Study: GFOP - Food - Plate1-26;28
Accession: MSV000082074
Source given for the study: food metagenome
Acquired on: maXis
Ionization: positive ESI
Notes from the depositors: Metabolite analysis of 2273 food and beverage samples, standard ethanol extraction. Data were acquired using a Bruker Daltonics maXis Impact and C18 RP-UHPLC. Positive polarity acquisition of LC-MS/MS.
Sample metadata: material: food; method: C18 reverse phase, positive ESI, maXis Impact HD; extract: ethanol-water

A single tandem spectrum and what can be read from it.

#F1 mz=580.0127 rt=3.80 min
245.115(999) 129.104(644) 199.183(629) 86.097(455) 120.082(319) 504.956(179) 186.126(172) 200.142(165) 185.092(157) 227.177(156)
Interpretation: Small ions: 120.082 C8H10N+, 86.097 C5H12N+. Possible markers: 120.082 (phenylalanine immonium), 86.097 (leucine or isoleucine immonium).
